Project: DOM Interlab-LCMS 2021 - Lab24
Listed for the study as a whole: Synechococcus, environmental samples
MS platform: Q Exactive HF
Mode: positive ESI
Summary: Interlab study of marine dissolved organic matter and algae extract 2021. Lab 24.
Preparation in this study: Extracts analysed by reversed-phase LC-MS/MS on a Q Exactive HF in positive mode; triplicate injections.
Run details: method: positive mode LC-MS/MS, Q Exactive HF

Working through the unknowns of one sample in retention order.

{"Title": 1, "ChargeState": "1+", "RtS": 1213, "ParentMz": 343.2477, "x": [81.070,95.086,97.065,109.101,121.101,133.101,147.117,149.096,229.195,247.206,265.217,275.201,279.232,280.199,293.211,311.164,325.179,325.236], "RelativeIntensity": [13.6,25.2,17.0,13.0,14.1,14.9,11.9,11.2,14.8,16.9,21.7,29.6,24.2,100.0,41.1,11.2,11.6,10.1], "ann": ["C6H9+","C7H11+","C6H9O+","C8H13+","C9H13+","C10H13+","C11H15+","C10H13O+","C17H25+","C17H27O+ (C2H8O4 lost)","C17H29O2+ (C2H6O3 lost)","C18H27O2+ (CH8O3 lost)","C18H31O2+ (CH2O2 + H2O lost)","","C18H29O3+ (CH6O2 lost)","","",""]}
Annotation: Ion C19H35O5+, likely [M+H]+ of C19H34O5; structure open.

{"Title": 2, "RtS": 1214, "ParentMz": 267.1567, "x": [95.086,109.101,119.086,121.101,133.101,137.096,147.117,161.133,175.112,175.148,189.164,207.138,207.174,217.159,235.133,235.170,249.185,267.157], "RelativeIntensity": [9.5,21.4,11.8,10.5,22.3,12.0,11.1,9.5,9.6,9.8,15.1,10.4,14.7,16.7,9.5,46.7,18.9,100.0], "ann": ["C7H11+","C8H13+","C9H11+","C9H13+","C10H13+","C9H13O+","C11H15+","C12H17+","C12H15O+ (CH9NaO3 lost)","C13H19+ (H5NaO4 lost)","","C13H19O2+ (H5NaO2 lost)","","","","","","C13H24NaO4+ (precursor)"]}
Annotation: Ion C13H24NaO4+, likely [M+Na]+ of C13H24O4; structure open. This ion alone may not settle the call.

{"Title": 3, "ChargeState": "1+", "RtS": 1224, "ParentMz": 342.2273, "x": [111.081,121.101,123.080,139.076,189.112,209.117,237.112,243.138,249.185,269.138,275.164,279.195,282.074,283.191,293.175,304.162,304.180,325.201], "RelativeIntensity": [11.1,7.9,11.0,9.6,22.8,66.0,100.0,10.6,8.2,39.2,25.9,25.5,7.8,8.2,40.6,6.6,6.0,69.8], "ann": ["C7H11O+","C9H13+","C8H11O+","C8H11O2+","C9H17O4+","C12H17O3+","","C16H19O2+ (C2H13NO3 lost)","C16H25O2+ (C2H7NO3 lost)","C14H21O5+ (C4H11N lost)","C17H23O3+ (CH9NO2 lost)","C17H27O3+ (CH5NO2 lost)","","C16H27O4+ (C2H5NO lost)","C17H25O4+ (CH7NO lost)","","","C18H29O5+ (NH3 lost)"]}
Annotation: Ion C18H32NO5+, likely [M+NH4]+ of C18H28O5; structure open.

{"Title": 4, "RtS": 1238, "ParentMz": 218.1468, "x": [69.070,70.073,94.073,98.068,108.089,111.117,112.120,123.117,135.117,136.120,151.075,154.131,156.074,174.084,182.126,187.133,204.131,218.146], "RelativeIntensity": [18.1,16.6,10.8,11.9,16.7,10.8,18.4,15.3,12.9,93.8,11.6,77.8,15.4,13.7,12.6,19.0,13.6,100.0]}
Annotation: Ion formula C11H21O4+; adduct and structure open. What was isolated is the M+1 isotope of that ion.

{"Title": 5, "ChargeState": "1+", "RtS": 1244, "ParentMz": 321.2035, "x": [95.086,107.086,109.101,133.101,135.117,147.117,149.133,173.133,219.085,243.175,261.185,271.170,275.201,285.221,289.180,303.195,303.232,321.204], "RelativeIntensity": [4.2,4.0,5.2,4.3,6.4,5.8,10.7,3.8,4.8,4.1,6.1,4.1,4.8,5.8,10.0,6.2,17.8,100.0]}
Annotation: Ion formula C17H30NaO4+; adduct and structure open. This ion alone may not settle the call.

{"Title": 6, "RtS": 1245, "ParentMz": 155.1066, "x": [57.034,67.054,69.070,71.049,81.070,85.065,93.070,95.049,95.086,97.065,98.984,109.065,109.101,119.086,127.075,137.096,137.133,155.107], "RelativeIntensity": [7.2,30.5,6.9,9.1,39.0,10.0,15.6,9.9,65.6,8.5,73.8,10.6,100.0,16.1,7.6,37.4,14.7,28.7], "ann": ["C3H5O+ (C6H10O lost)","C5H7+ (C4H8O2 lost)","C5H9+ (C4H6O2 lost)","C4H7O+ (C5H8O lost)","C6H9+ (C3H6O2 lost)","C5H9O+ (C4H6O lost)","C7H9+ (C2H6O2 lost)","C6H7O+ (C3H8O lost)","C7H11+ (C2H4O2 lost)","C6H9O+ (C3H6O lost)","","C7H9O+ (C2H6O lost)","C8H13+ (CH2O2 lost)","C9H11+ (2 H2O lost)","C7H11O2+ (C2H4 lost)","C9H13O+ (H2O lost)","","C9H15O2+ (precursor)"]}
Annotation: Ion C9H15O2+, likely [M+H]+ of C9H14O2; structure open.

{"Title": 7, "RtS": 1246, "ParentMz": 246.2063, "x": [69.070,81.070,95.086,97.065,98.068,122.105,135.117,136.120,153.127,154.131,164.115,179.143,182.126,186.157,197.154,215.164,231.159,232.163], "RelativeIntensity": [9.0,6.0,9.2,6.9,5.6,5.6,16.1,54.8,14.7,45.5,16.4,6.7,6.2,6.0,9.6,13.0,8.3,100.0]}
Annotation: Ion C13H28NO3+, likely [M+NH4]+ of C13H24O3; structure open. Some main peaks are unassigned, so the spectrum may be mixed.

{"Title": 8, "RtS": 1255, "ParentMz": 197.1536, "x": [57.070,69.070,71.049,81.070,83.086,95.086,109.101,119.086,123.081,123.117,137.096,137.133,141.091,151.148,161.132,169.159,179.143,197.154], "RelativeIntensity": [18.9,10.9,11.3,20.2,10.1,34.5,26.9,8.9,9.8,13.8,9.1,12.3,8.6,12.1,9.7,100.0,10.2,27.0], "ann": ["C4H9+","C5H9+","C4H7O+","C6H9+","C6H11+","C7H11+","C8H13+ (C4H8O2 lost)","C9H11+ (C3H10O2 lost)","C8H11O+ (C4H10O lost)","C9H15+ (C3H6O2 lost)","C9H13O+ (C3H8O lost)","C10H17+ (C2H4O2 lost)","C8H13O2+ (C4H8 lost)","C11H19+ (CH2O2 lost)","C12H17+ (2 H2O lost)","C11H21O+ (CO lost)","C12H19O+ (H2O lost)","C12H21O2+ (precursor)"]}
Annotation: Tentatively 5-oxododecanoic Acid, CCCCCCCC(=O)CCCC(=O)O or a related isomer (C12H22O3, [M+H-H2O]+).
Chance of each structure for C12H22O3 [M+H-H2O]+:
- 5-oxododecanoic Acid, CCCCCCCC(=O)CCCC(=O)O: 43%
- 4-keto lauric acid, CCCCCCCCC(=O)CCC(=O)O: 3%
- not listed: 54%

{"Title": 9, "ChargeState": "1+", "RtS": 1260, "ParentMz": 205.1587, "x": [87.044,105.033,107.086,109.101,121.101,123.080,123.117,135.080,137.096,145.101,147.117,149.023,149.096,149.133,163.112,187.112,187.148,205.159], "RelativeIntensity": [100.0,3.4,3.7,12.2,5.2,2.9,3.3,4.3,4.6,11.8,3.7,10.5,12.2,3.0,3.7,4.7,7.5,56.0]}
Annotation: Ion formula C14H21O+; adduct and structure open. Some main peaks are unassigned, so the spectrum may be mixed.

{"Title": 10, "ChargeState": "1+", "RtS": 1261, "ParentMz": 235.1693, "x": [95.086,101.060,105.070,109.101,119.086,121.101,133.101,147.117,161.133,175.112,175.148,179.107,189.164,207.102,207.174,217.158,217.195,235.169], "RelativeIntensity": [5.1,4.0,3.8,4.0,4.3,4.0,7.6,6.5,5.5,3.7,8.5,13.8,14.4,3.6,6.1,8.3,8.8,100.0], "ann": ["C7H11+","C5H9O2+","C8H9+","C8H13+","C9H11+","C9H13+","C10H13+","C11H15+ (C4H8O2 lost)","C12H17+ (C3H6O2 lost)","C12H15O+ (C3H8O lost)","C13H19+ (C2H4O2 lost)","C11H15O2+ (C4H8 lost)","C14H21+ (CH2O2 lost)","","C14H23O+ (CO lost)","C15H21O+ (H2O lost)","","C15H23O2+ (precursor)"]}
Annotation: Ion C15H23O2+, likely [M+H]+ of C15H22O2; structure open.
Chance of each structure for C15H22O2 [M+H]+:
- Valerenic acid, CC(=CC1CCC(C)C2CCC(C)=C12)C(=O)O: 45%
- CC1CCC2C(C(=O)O)=CC3CC(C)(C)CC132: 6%
- CC1=C2CCC(C(=O)O)C23CCC(C3)C1(C)C: 4%
- not listed: 45%

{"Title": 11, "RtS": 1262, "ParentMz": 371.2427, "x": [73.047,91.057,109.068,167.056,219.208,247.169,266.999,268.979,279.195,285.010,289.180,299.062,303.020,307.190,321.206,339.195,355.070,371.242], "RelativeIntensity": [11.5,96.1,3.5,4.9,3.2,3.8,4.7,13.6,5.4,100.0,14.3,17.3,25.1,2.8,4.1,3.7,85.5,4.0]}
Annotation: Likely siloxane background ion.

{"Title": 12, "RtS": 1262, "ParentMz": 217.1070, "x": [69.070,83.086,89.060,97.101,107.086,111.044,111.117,121.101,125.096,129.055,135.080,139.112,153.091,155.070,157.122,173.081,203.128,217.107], "RelativeIntensity": [29.7,18.8,14.2,38.3,21.5,29.2,52.1,23.3,70.4,12.4,18.2,30.9,15.4,64.4,13.3,74.6,72.4,100.0], "ann": ["C5H9+","C6H11+","C4H9O2+","C7H13+","C8H11+","C6H7O2+","C8H15+","C9H13+ (CH4O5 lost)","C8H13O+ (C2H4O4 lost)","C6H9O3+ (C4H8O2 lost)","C9H11O+ (CH6O4 lost)","C9H15O+ (CH2O4 lost)","C9H13O2+ (CH2O2 + H2O lost)","C8H11O3+ (C2H6O2 lost)","","C8H13O4+ (C2H4O lost)","","C10H17O5+ (precursor)"]}
Annotation: Ion C10H17O5+, likely [M+H]+ of C10H16O5; structure open.
Chance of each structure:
- Lactone G (AA-DEG), O=C1CCCCC(=O)OCCOCCO1 as [M+H]+: 12%
- bis(2-hydroxyethyl) hexanedioate, O=C(CCCCC(=O)OCCO)OCCO as [M+H-H2O]+: 5%
- 6-[2-(2-hydroxyethoxy)ethoxy]-6-oxohexanoic acid, O=C(O)CCCCC(=O)OCCOCCO as [M+H-H2O]+: 4%
- not listed: 79%

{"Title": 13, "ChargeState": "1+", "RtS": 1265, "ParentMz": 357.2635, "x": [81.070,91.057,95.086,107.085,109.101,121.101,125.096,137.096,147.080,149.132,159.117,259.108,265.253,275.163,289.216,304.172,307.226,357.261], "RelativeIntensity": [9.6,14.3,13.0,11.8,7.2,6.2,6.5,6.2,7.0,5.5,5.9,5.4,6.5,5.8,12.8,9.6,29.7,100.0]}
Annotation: By mass alone: 137.096 C9H13O+, 125.096 C8H13O+, 121.101 C9H13+, 109.101 C8H13+, 107.085 C8H11+, 95.086 C7H11+, 81.070 C6H9+.

{"Title": 14, "ChargeState": "1+", "RtS": 1265, "ParentMz": 348.2379, "x": [58.037,95.086,101.060,109.101,115.039,129.055,135.117,153.127,168.082,185.154,197.208,201.165,217.096,217.108,221.180,253.207,299.185,304.175], "RelativeIntensity": [5.2,8.1,100.0,6.0,9.8,87.0,23.2,50.6,5.6,69.7,5.1,7.6,9.9,10.8,8.0,8.0,16.4,6.3], "ann": ["","C7H11+","C5H9O2+","C8H13+","C5H7O3+","C6H9O3+","C10H15+","C10H17O+","C12H10N+","C11H21O2+","","C15H21+","","C10H17O5+","","","C16H27O5+ (CH7NO lost)","C14H26NO6+ (C3H8 lost)"]}
Annotation: Tentatively 6-(5-hexoxy-5-oxopentanoyl)oxyhexanoic acid, CCCCCCOC(=O)CCCC(=O)OCCCCCC(=O)O or a related isomer (C17H30O6, [M+NH4]+). Likely class: Fatty Acyls.

{"Title": 15, "RtS": 1283, "ParentMz": 209.1899, "x": [69.070,79.054,81.070,83.086,93.070,95.086,107.086,109.101,111.081,121.101,133.101,135.117,149.133,153.091,159.117,177.128,191.179,209.190], "RelativeIntensity": [19.5,9.6,18.3,10.4,29.3,25.1,26.5,20.4,11.8,24.4,14.2,86.6,67.5,9.4,16.1,52.6,46.8,100.0], "ann": ["C5H9+","C6H7+","C6H9+","C6H11+","C7H9+","C7H11+","C8H11+","C8H13+","C7H11O+ (C7H14 lost)","C9H13+ (C5H12O lost)","","C10H15+ (C4H10O lost)","C11H17+ (C3H8O lost)","","","","C14H23+ (H2O lost)","C14H25O+ (precursor)"]}
Annotation: Ion C14H25O+, likely [M+H]+ of C14H24O; structure open.

{"Title": 16, "ChargeState": "1+", "RtS": 1285, "ParentMz": 309.2060, "x": [59.049,69.070,83.086,109.101,115.039,121.101,147.117,161.133,193.122,203.180,221.118,221.154,245.227,249.185,277.180,277.216,291.232,309.205], "RelativeIntensity": [8.9,7.8,7.0,6.5,9.3,6.6,9.1,6.3,9.4,7.1,17.1,19.3,6.6,30.5,100.0,7.9,7.8,39.6], "ann": ["C3H7O+","C5H9+","C6H11+","C8H13+","C5H7O3+","C9H13+","C11H15+","C12H17+","C12H17O2+","C15H23+","C13H17O3+ (C5H12O lost)","C14H21O2+ (C4H8O2 lost)","","C16H25O2+ (C2H4O2 lost)","C17H25O3+ (CH4O lost)","","","C18H29O4+ (precursor)"]}
Annotation: Ion C18H29O4+, likely [M+H]+ of C18H28O4; structure open.

{"Title": 17, "RtS": 1295, "ParentMz": 267.1567, "x": [85.065,95.086,98.984,105.070,107.086,109.101,121.101,123.117,133.101,135.117,175.148,189.164,191.180,193.159,207.175,231.211,235.169,267.157], "RelativeIntensity": [19.6,26.7,20.1,13.4,29.4,37.1,18.7,17.3,13.3,17.0,19.8,29.9,16.4,13.7,39.2,13.0,100.0,53.2], "ann": ["C5H9O+","C7H11+","","C8H9+","C8H11+","C8H13+","C9H13+","C9H15+","C10H13+","C10H15+","C13H19+ (H5NaO4 lost)","","","C13H21O+ (H3NaO3 lost)","","","","C13H24NaO4+ (precursor)"]}
Annotation: Ion C13H24NaO4+, likely [M+Na]+ of C13H24O4; structure open. This ion alone may not settle the call.

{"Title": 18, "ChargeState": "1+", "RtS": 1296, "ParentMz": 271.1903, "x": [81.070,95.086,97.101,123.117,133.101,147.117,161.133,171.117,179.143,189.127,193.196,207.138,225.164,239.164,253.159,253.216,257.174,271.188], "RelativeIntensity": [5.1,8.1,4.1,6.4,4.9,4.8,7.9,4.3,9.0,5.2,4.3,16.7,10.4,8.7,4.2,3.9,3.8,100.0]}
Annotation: Neutral losses: CH4O to 239.164. By mass alone: 123.117 C9H15+, 97.101 C7H13+, 95.086 C7H11+, 81.070 C6H9+.

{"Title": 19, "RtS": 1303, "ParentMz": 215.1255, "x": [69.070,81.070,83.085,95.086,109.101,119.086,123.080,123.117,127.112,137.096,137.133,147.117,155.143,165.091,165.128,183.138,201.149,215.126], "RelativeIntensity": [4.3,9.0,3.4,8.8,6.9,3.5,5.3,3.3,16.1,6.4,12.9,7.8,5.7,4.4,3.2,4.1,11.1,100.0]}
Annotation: Unassigned.

{"Title": 20, "ChargeState": "1+", "RtS": 1316, "ParentMz": 203.1278, "x": [55.055,83.086,97.101,107.086,109.101,111.081,125.096,133.101,135.081,139.075,147.117,153.091,157.086,161.096,161.133,171.102,189.112,203.127], "RelativeIntensity": [21.4,72.7,50.2,30.2,18.4,57.2,88.7,39.0,16.6,31.3,24.7,20.5,46.2,36.5,21.8,16.3,100.0,55.2], "ann": ["C4H7+","C6H11+","C7H13+","C8H11+ (C2H8O4 lost)","C8H13+ (C2H6O4 lost)","C7H11O+ (C3H8O3 lost)","C8H13O+ (C2H6O3 lost)","","C9H11O+ (CH8O3 lost)","C8H11O2+ (C2H8O2 lost)","","C9H13O2+ (CH6O2 lost)","C8H13O3+ (C2H6O lost)","","","C9H15O3+ (CH4O lost)","C9H17O4+ (CH2 lost)","C10H19O4+ (precursor)"]}
Annotation: Tentatively Sebacic acid, O=C(O)CCCCCCCCC(=O)O or a related isomer (C10H18O4, [M+H]+).
Chance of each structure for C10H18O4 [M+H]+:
- Sebacic acid, O=C(O)CCCCCCCCC(=O)O: 18%
- COC(=O)CCCCCCCC(=O)O: 5%
- not listed: 77%

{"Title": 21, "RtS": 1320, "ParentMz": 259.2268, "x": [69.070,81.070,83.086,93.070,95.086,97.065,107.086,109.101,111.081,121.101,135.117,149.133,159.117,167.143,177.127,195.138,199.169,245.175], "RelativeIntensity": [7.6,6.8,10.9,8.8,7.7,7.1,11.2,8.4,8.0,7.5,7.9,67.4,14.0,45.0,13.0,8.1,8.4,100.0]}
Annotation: Ion C15H31O3+, likely [M+H]+ of C15H30O3; structure open. Some main peaks are unassigned, so the spectrum may be mixed.

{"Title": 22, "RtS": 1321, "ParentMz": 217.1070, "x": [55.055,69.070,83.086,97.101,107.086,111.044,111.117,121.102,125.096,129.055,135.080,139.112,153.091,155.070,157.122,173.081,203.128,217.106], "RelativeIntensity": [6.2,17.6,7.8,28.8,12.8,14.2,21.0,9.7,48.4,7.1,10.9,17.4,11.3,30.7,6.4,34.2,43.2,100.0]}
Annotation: Neutral losses: CH2O2 + H2O to 153.091, C6H10O5 to 55.055. By mass alone: 173.081 C8H13O4+, 157.122 C9H17O2+, 155.070 C8H11O3+, 153.091 C9H13O2+, 139.112 C9H15O+, 129.055 C6H9O3+, 125.096 C8H13O+, 111.117 C8H15+, 111.044 C6H7O2+, 107.086 C8H11+, 97.101 C7H13+, 83.086 C6H11+, 69.070 C5H9+, 55.055 C4H7+.

{"Title": 23, "ChargeState": "1+", "RtS": 1325, "ParentMz": 313.1432, "x": [83.086,91.054,93.070,95.086,109.101,121.101,123.117,137.132,149.023,217.195,219.266,219.278,235.206,249.185,263.201,281.211,295.226,304.170], "RelativeIntensity": [2.9,100.0,4.0,3.2,3.8,5.2,2.8,2.9,59.3,3.4,4.2,2.9,4.7,2.7,23.5,5.8,3.1,3.3], "ann": ["","C7H7+","C7H9+","","","C9H13+","","","C8H5O3+","","","","","","","","",""]}
Annotation: Tentatively Benzyl butyl phthalate, CCCCOC(=O)c1ccccc1C(=O)OCc1ccccc1 or a related isomer (C19H20O4, [M+H]+).
Chance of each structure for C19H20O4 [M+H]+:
- Benzyl butyl phthalate, CCCCOC(=O)c1ccccc1C(=O)OCc1ccccc1: 12%
- not listed: 88%

{"Title": 24, "RtS": 1329, "ParentMz": 361.2219, "x": [56.894,64.005,95.085,129.018,149.096,185.081,216.183,234.193,250.832,262.187,266.219,288.004,298.210,312.225], "RelativeIntensity": [5.5,5.8,10.6,100.0,8.3,91.7,9.3,14.3,6.8,8.1,36.7,7.0,6.5,9.0], "ann": ["","","C7H11+","C5H5O4+","C10H13O+","C9H13O4+","","","","","","","",""]}
Annotation: Likely Tributyl citrate, CCCCOC(=O)CC(O)(CC(=O)OCCCC)C(=O)OCCCC or a close isomer (C18H32O7, [M+H]+). Likely class: Carboxylic acids and derivatives.
Chance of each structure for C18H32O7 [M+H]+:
- Tributyl citrate, CCCCOC(=O)CC(O)(CC(=O)OCCCC)C(=O)OCCCC: 38%
- tris(2-methylpropyl) 2-hydroxypropane-1,2,3-tricarboxylate, CC(C)COC(=O)CC(O)(CC(=O)OCC(C)C)C(=O)OCC(C)C: 8%
- dibutyl 2-(1-butylperoxyethenyl)-2-hydroxybutanedioate, C=C(OOCCCC)C(O)(CC(=O)OCCCC)C(=O)OCCCC: 7%
- not listed: 47%

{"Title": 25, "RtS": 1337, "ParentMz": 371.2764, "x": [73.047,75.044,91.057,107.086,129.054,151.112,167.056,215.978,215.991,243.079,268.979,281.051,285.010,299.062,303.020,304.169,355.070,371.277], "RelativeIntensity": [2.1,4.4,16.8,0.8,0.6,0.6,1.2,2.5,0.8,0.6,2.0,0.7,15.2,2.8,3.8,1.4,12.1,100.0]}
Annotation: Ion formula C19H40NaO5+; adduct and structure open. This ion alone may not settle the call.
